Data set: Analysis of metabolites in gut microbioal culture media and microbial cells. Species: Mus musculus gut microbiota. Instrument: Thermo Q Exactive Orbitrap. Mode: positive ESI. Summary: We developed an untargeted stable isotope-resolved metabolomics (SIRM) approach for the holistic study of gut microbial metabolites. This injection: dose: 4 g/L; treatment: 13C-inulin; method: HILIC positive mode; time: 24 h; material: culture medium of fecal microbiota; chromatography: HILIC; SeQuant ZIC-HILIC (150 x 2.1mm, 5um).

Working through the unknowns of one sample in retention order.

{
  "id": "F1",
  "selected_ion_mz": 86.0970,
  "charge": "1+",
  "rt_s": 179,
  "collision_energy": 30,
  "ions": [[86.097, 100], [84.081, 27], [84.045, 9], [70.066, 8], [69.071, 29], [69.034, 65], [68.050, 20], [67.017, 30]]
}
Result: Ion formula probably C5H12N+.

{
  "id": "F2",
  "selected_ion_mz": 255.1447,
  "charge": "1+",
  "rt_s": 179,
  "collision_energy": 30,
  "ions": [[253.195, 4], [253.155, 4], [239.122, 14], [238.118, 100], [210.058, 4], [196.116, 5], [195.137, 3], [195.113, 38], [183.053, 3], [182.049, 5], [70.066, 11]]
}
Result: Likely formula C11H18N4O3 ([M+H]+, ion C11H19N4O3+). Estimated probability 0.76.
Candidates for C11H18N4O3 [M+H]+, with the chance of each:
NC(=O)NCCCC1NC(=O)C2CCCN2C1=O (in silico) 0.22
none of these 0.78
Assigned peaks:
238.118 C11H16N3O3+ (NH3 lost)
195.113 C10H15N2O2+ (CH4N2O lost)
70.066 C4H8N+ (C7H11N3O3 lost)

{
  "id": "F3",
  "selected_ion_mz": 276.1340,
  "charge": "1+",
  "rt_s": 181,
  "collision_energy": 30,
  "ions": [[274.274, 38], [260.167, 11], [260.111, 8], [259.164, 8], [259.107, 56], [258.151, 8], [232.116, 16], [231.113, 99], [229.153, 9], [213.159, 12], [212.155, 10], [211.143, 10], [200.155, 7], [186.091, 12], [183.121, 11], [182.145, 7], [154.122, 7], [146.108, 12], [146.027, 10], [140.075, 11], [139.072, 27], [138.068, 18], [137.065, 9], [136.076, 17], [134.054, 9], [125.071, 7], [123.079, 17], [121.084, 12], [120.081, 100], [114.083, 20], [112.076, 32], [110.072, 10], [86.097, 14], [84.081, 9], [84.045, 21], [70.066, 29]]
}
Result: Ion formula probably C14H18N3O3+. Estimated probability 0.79.
Assigned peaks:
259.107 C14H15N2O3+ (NH3 lost)
231.113 C13H15N2O2+ (CH3NO lost)
186.091 C12H12NO+ (C2H6N2O2 lost)
146.108 C11H14+•
138.068 C8H10O2+•
136.076 C8H10NO+ (C6H8N2O2 lost)
125.071 C6H9N2O+ (C8H9NO2 lost)
123.079 C6H9N3+•
120.081 C8H10N+ (C6H8N2O3 lost)
112.076 C6H10NO+ (C8H8N2O2 lost)
110.072 C5H8N3+ (C9H10O3 lost)
86.097 C5H12N+ (C9H6N2O3 lost)
84.081 C5H10N+ (C9H8N2O3 lost)
84.045 C4H6NO+ (C10H12N2O2 lost)
70.066 C4H8N+

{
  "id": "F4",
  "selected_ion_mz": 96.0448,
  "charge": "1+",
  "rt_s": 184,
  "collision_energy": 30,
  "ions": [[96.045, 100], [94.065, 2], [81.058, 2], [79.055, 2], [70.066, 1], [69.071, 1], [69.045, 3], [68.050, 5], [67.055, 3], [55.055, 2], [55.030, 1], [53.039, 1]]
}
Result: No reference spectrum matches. Formula: undetermined. Mass differences fit CO to 68.050, HNCO to 53.039.

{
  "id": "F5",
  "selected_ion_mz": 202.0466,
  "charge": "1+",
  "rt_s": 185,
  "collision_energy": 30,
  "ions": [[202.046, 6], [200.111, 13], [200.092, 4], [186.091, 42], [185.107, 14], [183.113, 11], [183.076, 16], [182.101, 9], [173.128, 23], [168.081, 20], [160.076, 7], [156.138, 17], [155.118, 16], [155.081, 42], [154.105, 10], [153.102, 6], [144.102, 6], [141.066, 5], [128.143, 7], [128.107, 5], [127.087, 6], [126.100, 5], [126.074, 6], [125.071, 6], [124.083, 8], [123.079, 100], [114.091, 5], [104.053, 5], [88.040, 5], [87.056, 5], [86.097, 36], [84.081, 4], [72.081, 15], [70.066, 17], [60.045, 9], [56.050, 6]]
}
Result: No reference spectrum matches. Formula: undetermined.

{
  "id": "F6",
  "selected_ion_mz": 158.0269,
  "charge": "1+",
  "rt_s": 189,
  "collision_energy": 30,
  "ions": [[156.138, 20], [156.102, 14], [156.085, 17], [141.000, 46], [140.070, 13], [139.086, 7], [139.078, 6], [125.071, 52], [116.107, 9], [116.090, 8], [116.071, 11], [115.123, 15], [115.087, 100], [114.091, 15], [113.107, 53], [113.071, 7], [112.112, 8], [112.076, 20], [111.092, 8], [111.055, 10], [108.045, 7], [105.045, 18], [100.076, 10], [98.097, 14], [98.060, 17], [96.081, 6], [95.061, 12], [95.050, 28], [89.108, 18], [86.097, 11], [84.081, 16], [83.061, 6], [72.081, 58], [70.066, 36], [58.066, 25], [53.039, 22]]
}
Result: Ion formula probably C6H8NO2S+. Some main peaks are unassigned, so the spectrum may be mixed. The spectrum may be mixed.

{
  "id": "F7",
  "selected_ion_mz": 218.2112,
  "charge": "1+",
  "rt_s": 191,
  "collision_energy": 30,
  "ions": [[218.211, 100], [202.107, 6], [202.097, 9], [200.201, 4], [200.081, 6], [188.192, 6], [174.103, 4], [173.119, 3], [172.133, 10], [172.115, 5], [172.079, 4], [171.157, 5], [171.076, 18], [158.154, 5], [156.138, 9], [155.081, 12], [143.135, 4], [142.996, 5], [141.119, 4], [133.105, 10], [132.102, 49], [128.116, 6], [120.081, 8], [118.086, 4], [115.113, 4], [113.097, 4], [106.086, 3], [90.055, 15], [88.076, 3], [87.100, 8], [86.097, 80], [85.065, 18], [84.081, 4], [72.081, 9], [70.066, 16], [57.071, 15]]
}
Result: Likely formula C12H27NO2 ([M+H]+, ion C12H28NO2+). Estimated probability 0.75.
Candidates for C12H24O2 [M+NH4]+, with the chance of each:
Dodecanoic acid, CCCCCCCCCCCC(=O)O 0.14
none of these 0.86
Assigned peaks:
218.211 C12H28NO2+ precursor
200.201 C12H26NO+ (H2O lost)
158.154 C9H20NO+ (C3H8O lost)
156.138 C9H18NO+ (C3H10O lost)
132.102 C6H14NO2+ (C6H14 lost)
118.086 C5H12NO2+ (C7H16 lost)
115.113 C7H15O+ (C5H13NO lost)
113.097 C7H13O+ (C5H15NO lost)
90.055 C3H8NO2+ (C9H20 lost)
88.076 C4H10NO+ (C8H18O lost)
86.097 C5H12N+ (C7H16O2 lost)
85.065 C5H9O+ (C7H19NO lost)
84.081 C5H10N+ (C7H18O2 lost)
72.081 C4H10N+ (C8H18O2 lost)
70.066 C4H8N+ (C8H20O2 lost)
57.071 C4H9+ (C8H19NO2 lost)

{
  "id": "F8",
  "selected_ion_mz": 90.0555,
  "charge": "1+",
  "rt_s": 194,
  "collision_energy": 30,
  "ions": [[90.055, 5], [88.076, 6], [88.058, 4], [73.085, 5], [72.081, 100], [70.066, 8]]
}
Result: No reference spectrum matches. Formula: undetermined.

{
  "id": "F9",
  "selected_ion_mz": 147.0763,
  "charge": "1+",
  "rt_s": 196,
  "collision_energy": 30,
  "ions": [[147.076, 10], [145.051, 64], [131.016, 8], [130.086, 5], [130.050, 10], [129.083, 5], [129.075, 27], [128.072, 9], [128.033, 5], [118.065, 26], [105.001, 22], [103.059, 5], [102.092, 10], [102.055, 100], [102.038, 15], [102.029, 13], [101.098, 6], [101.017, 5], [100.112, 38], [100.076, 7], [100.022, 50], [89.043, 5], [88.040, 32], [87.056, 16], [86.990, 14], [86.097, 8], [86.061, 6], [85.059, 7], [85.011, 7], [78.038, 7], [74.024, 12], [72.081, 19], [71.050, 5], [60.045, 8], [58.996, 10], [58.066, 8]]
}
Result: Likely formula C5H10N2O3 ([M+H]+, ion C5H11N2O3+). The spectrum may be mixed.

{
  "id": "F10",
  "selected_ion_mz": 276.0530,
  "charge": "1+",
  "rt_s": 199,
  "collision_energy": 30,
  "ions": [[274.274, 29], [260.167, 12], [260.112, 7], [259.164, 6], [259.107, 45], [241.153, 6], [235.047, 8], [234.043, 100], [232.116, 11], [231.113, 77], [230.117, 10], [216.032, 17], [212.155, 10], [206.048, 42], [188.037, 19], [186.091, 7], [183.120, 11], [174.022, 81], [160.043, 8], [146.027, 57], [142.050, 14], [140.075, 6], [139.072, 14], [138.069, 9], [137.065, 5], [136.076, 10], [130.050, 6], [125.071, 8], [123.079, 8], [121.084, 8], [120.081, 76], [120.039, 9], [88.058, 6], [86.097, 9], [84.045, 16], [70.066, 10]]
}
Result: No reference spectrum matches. Formula: undetermined. Mass differences fit C2H2O to 234.043, C2H4O2 to 216.032. Low-mass fragments fit 142.050 C6H8NO3+, 136.076 C8H10NO+, 130.050 C5H8NO3+, 120.081 C8H10N+, 86.097 C5H12N+, 84.045 C4H6NO+, 70.066 C4H8N+. Often a marker: 120.081 (phenylalanine immonium), 84.045 (glutamate or glutamine fragment); isomers are possible.

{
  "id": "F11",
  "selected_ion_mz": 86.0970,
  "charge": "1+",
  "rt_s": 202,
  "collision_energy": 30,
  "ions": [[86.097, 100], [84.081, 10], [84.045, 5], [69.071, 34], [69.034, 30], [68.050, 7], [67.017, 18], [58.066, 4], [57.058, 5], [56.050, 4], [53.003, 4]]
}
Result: Ion formula probably C5H12N+.

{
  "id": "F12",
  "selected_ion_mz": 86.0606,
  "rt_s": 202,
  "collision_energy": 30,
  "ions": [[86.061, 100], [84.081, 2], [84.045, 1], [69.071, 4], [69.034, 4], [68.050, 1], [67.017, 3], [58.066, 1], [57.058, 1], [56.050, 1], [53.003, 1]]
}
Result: Likely formula C4H7NO ([M+H]+, ion C4H8NO+). The spectrum may be mixed.

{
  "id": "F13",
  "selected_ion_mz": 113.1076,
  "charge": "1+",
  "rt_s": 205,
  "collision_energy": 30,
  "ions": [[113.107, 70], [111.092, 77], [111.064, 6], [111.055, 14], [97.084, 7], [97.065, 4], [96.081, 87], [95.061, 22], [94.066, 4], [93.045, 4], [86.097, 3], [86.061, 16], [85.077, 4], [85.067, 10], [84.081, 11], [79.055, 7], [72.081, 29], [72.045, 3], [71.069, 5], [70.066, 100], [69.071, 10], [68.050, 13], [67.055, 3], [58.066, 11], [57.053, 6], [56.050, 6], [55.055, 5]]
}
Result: Likely formula C6H12N2 ([M+H]+, ion C6H13N2+). Estimated probability 0.87.
Assigned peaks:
113.107 C6H13N2+ precursor
96.081 C6H10N+ (NH3 lost)
85.077 C4H9N2+ (C2H4 lost)
84.081 C5H10N+ (CH3N lost)
72.081 C4H10N+ (C2H3N lost)
70.066 C4H8N+ (C2H5N lost)
69.071 C5H9+ (CH4N2 lost)
68.050 C4H6N+ (C2H7N lost)
58.066 C3H8N+ (C3H5N lost)
56.050 C3H6N+ (C3H7N lost)
55.055 C4H7+ (C2H6N2 lost)

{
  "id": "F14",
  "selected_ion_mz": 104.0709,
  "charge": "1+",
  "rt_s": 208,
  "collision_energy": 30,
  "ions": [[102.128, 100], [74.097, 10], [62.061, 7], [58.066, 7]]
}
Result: Ion formula probably C4H10NO2+. Some main peaks are unassigned, so the spectrum may be mixed.

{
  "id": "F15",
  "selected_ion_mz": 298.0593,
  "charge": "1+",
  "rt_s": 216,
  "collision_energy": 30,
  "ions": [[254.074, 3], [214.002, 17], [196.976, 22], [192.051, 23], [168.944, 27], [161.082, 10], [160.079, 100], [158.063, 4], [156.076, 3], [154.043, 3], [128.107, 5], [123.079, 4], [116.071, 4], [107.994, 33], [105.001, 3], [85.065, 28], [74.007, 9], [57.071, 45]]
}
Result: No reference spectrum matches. Formula: undetermined. Low-mass fragments fit 128.107 C7H14NO+, 85.065 C5H9O+.

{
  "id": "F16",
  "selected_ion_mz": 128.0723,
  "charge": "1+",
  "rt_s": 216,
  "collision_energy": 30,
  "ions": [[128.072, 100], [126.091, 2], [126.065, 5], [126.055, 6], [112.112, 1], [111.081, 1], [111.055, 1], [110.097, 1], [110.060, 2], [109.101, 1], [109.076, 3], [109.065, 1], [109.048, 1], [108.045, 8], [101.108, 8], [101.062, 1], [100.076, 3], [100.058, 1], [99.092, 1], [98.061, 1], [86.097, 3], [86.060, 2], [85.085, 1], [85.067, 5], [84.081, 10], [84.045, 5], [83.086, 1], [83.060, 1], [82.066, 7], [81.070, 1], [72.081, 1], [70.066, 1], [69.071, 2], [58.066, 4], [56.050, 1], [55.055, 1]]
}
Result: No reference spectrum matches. Formula: undetermined. Mass differences fit HCN to 101.062, HNCO to 85.067. Low-mass fragments fit 126.055 C6H8NO2+, 110.060 C6H8NO+, 100.076 C5H10NO+, 98.061 C5H8NO+, 86.060 C4H8NO+, 84.081 C5H10N+, 84.045 C4H6NO+, 82.066 C5H8N+, 81.070 C6H9+, 72.081 C4H10N+, 70.066 C4H8N+, 69.071 C5H9+. Often a marker: 84.081 (lysine or pipecolate immonium), 84.045 (glutamate or glutamine fragment); isomers are possible.
